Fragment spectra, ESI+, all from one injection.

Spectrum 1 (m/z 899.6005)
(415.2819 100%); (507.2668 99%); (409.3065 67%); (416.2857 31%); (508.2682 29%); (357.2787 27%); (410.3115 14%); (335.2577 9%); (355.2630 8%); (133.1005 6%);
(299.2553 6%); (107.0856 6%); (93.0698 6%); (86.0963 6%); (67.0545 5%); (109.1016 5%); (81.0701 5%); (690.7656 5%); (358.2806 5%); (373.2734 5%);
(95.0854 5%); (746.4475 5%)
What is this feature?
Low-mass fragments fit 109.1016 C8H13+, 107.0856 C8H11+, 93.0698 C7H9+, 86.0963 C5H12N+, 81.0701 C6H9+, 67.0545 C5H7+. No confident formula. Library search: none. RT 5.0 min.

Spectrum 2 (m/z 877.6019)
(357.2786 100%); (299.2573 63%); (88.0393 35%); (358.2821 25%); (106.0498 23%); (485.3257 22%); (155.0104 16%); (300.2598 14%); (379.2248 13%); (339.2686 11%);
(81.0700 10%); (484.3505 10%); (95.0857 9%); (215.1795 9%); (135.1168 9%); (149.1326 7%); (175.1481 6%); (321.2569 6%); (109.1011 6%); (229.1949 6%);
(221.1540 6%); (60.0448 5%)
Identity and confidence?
Low-mass fragments fit 149.1326 C11H17+, 135.1168 C10H15+, 109.1011 C8H13+, 106.0498 C3H8NO3+, 95.0857 C7H11+, 88.0393 C3H6NO2+, 81.0700 C6H9+, 60.0448 C2H6NO+. No confident formula. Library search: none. RT 5.0 min.

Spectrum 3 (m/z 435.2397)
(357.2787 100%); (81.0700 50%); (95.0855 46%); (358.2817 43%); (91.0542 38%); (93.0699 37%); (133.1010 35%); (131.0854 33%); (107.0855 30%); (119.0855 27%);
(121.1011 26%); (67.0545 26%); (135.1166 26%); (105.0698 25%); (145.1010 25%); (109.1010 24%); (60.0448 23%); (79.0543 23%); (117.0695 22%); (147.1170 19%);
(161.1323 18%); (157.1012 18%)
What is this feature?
Low-mass fragments fit 161.1323 C12H17+, 157.1012 C12H13+, 147.1170 C11H15+, 145.1010 C11H13+, 135.1166 C10H15+, 131.0854 C10H11+, 119.0855 C9H11+, 117.0695 C9H9+, 109.1010 C8H13+, 107.0855 C8H11+, 105.0698 C8H9+, 95.0855 C7H11+, 93.0699 C7H9+, 91.0542 C7H7+, 81.0700 C6H9+, 79.0543 C6H7+, 67.0545 C5H7+, 60.0448 C2H6NO+. Possible markers: 91.0542 (benzyl or tropylium). No confident formula. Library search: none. RT 5.0 min.

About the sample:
Organism or sample type: Mus musculus
Acquired on: Q Exactive
Study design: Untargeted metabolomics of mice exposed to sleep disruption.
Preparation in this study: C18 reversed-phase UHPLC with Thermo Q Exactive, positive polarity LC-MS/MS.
Strain: C57BL/6N
Treatment: sleep disruption (group not specified)
Method: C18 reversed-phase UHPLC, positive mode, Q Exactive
Data set: ONR MouseStudy
Tags: Sleep disruption
Repository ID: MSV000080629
